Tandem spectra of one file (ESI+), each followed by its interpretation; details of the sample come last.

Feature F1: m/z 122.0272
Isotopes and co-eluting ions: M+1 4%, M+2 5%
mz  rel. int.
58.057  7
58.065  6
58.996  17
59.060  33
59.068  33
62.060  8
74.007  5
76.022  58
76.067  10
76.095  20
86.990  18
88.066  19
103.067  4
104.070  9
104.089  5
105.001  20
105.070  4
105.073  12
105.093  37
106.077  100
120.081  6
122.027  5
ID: Composition C3H8NO2S+; not identified further. Some main peaks are unassigned, so the spectrum may be mixed. RT 607 s. Energy setting: 30.

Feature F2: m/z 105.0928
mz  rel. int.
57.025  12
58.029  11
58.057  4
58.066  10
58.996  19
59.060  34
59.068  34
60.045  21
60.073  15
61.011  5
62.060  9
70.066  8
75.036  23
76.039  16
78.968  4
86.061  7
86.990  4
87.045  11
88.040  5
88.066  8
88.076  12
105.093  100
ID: Mass differences fit NH3 to 88.066. No formula scored well. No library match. RT 611 s. Energy setting: 30.

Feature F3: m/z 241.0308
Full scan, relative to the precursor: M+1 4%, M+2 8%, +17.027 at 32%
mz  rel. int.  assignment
73.029  27  C3H5O2+ (C3H8N2O2S2 lost)
74.007  14  C2H4NS+ (C4H9NO4S lost)
74.024  21  C2H4NO2+ (C4H9NO2S2 lost)
84.081  6  C5H10N+ (CH3NO4S2 lost)
120.011  100  C3H6NO2S+ (C3H7NO2S lost)
122.027  42  C3H8NO2S+ (C3H5NO2S lost)
141.102  4
151.983  99  C3H6NO2S2+ (C3H7NO2 lost)
152.967  12  C3H5O3S2+ (C3H8N2O lost)
153.979  4
153.999  7  C3H8NO2S2+ (C3H5NO2 lost)
177.999  7  C5H8NO2S2+ (CH5NO2 lost)
193.133  5
195.025  8  C5H11N2O2S2+ (CH2O2 lost)
196.010  5  C5H10NO3S2+ (CH3NO lost)
197.165  5
205.994  5  C6H8NO3S2+ (H2O + NH3 lost)
224.004  4
224.988  5
225.159  50
239.139  3
241.031  14  C6H13N2O4S2+ (precursor)
ID: Likely Cystine, NC(CSSCC(N)C(=O)O)C(=O)O or a close isomer (C6H12N2O4S2, [M+H]+). (p = 0.74). RT 602 s. Energy setting: 30.
Possible structures for C6H12N2O4S2 [M+H]+ (probability): Cystine, NC(CSSCC(N)C(=O)O)C(=O)O (0.37); other (0.63)

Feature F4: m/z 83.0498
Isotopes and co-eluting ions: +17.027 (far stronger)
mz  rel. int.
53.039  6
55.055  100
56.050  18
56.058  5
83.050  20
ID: Mass differences fit CO to 55.055. By mass alone: 55.055 C4H7+, 53.039 C4H5+. No formula scored well. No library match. RT 609 s. Energy setting: 30.

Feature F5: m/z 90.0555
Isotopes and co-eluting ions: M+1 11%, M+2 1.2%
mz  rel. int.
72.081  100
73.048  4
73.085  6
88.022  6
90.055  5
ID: Tentative composition C3H8NO2+. Some main peaks are unassigned, so the spectrum may be mixed. RT 607 s. Energy setting: 30.

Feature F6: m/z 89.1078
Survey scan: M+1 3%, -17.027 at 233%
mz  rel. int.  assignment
72.081  100  C4H10N+ (NH3 lost)
73.085  6
ID: Likely Putrescine, NCCCCN (C4H12N2, [M+H]+). A better scan would help confirm this. (p = 0.84). RT 610 s. Energy setting: 30.
Possible structures for C4H12N2 [M+H]+ (probability): Putrescine, NCCCCN (0.84); other (0.16)

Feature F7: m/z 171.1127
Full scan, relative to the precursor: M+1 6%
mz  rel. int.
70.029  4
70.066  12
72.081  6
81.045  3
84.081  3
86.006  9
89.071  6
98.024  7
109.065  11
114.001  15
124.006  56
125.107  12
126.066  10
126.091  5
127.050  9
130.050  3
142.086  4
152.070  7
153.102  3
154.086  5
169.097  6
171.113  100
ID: Ion C8H15N2O2+, likely [M+H]+ of C8H14N2O2; structure open. RT 608 s. Energy setting: 30.

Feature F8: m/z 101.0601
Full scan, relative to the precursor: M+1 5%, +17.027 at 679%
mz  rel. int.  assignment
55.055  99  C4H7+ (CH2O2 lost)
56.050  100
57.034  4  C3H5O+ (C2H4O lost)
57.054  4
59.050  30  C3H7O+ (C2H2O lost)
72.081  12
82.066  10
83.050  25  C5H7O+ (H2O lost)
101.060  40  C5H9O2+ (precursor)
ID: Ion C5H9O2+, likely [M+H]+ of C5H8O2; structure open. (p = 0.98). RT 612 s. Energy setting: 30.
Possible structures for C5H8O2 [M+H]+ (probability): 5-valerolactone, O=C1CCCCO1 (0.36); 4-pentenoic acid, C=CCCC(=O)O (0.05); Gamma-Valerolactone, CC1CCC(=O)O1 (0.05); Glutaraldehyde, O=CCCCC=O (0.03); other (0.51)

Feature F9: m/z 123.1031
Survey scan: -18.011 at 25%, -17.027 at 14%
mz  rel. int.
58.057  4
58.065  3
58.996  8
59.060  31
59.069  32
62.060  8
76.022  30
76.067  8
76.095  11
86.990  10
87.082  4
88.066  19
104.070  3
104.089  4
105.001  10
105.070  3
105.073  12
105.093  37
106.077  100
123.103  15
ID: Mass differences fit NH3 to 106.077, H2O to 105.093, H2O + NH3 to 88.066. No formula scored well. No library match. RT 607 s. Energy setting: 30.

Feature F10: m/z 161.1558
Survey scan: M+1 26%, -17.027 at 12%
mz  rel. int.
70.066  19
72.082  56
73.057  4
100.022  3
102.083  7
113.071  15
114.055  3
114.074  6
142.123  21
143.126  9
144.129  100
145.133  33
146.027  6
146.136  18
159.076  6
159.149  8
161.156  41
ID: Composition C8H19N2O+; not identified further. What was isolated is the M+2 isotope of that ion. RT 603 s. Energy setting: 30.

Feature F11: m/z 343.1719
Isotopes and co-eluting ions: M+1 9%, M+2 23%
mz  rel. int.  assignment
70.066  4  C4H8N+
115.087  3  C5H11N2O+
153.066  5  C7H9N2O2+ (C6H14N4O3 lost)
194.092  4  C9H12N3O2+ (C4H11N3O3 lost)
195.076  39  C9H11N2O3+ (C4H12N4O2 lost)
196.080  4
209.092  4  C10H13N2O3+ (C3H10N4O2 lost)
212.103  2  C9H14N3O3+ (C4H9N3O2 lost)
226.118  3  C10H16N3O3+ (C3H7N3O2 lost)
237.098  13  C10H13N4O3+ (C3H10N2O2 lost)
244.165  2  C11H22N3O3+ (C2HN3O2 lost)
254.124  4  C10H16N5O3+ (C3H7NO2 lost)
255.108  3  C10H15N4O4+ (C3H8N2O lost)
272.135  24  C10H18N5O4+ (C3H5NO lost)
273.139  3
280.140  5  C12H18N5O3+ (CH5NO2 lost)
283.140  5  C12H19N4O4+ (CH4N2O lost)
284.124  29  C12H18N3O5+ (CH5N3 lost)
285.127  4
326.145  19  C13H20N5O5+ (NH3 lost)
327.148  3
343.172  100  C13H23N6O5+ (precursor)
ID: Tentative composition C13H23N6O5+. (p = 0.59). RT 605 s. Energy setting: 30.

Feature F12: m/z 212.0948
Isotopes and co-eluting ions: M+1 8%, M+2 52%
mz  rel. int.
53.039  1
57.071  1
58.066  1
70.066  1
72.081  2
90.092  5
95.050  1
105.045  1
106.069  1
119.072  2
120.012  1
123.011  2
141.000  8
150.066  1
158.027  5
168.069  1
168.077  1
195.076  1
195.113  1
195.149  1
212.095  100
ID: Tentative composition C7H18NO4S+. RT 610 s. Energy setting: 30.

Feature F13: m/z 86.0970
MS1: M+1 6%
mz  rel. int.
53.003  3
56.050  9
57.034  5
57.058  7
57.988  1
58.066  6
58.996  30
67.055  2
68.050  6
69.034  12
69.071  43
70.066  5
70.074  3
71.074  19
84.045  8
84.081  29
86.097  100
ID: Ion C5H12N+, likely [M+H]+ of C5H11N; structure open. RT 612 s. Energy setting: 30.

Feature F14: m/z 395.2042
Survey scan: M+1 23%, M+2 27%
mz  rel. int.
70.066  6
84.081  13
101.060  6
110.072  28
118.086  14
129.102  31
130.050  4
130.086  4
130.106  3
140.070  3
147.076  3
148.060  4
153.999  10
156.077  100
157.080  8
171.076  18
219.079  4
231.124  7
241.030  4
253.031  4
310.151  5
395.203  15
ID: By mass alone: 171.076 C7H11N2O3+, 156.077 C6H10N3O2+, 118.086 C5H12NO2+, 101.060 C5H9O2+, 84.081 C5H10N+, 70.066 C4H8N+. Formula candidates: C17H27N6O5+ 0.17. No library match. RT 608 s. Energy setting: 30.

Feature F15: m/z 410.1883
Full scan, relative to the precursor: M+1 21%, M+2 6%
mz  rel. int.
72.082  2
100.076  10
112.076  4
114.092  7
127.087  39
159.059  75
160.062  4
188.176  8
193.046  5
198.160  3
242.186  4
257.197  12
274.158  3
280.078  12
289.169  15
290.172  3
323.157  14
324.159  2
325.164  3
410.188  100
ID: By mass alone: 114.092 C6H12NO+, 112.076 C6H10NO+, 100.076 C5H10NO+. No formula scored well. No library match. RT 613 s. Energy setting: 30.

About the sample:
Organism: Mus musculus gut microbiota
MS platform: Thermo Q Exactive Orbitrap
Study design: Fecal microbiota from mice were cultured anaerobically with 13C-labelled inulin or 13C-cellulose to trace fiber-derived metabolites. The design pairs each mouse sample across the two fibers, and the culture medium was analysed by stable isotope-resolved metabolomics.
Time: 24 h
Treatment: 13C-inulin
Material: culture medium of fecal microbiota
Dose: 4 g/L
Method: HILIC positive mode
Study: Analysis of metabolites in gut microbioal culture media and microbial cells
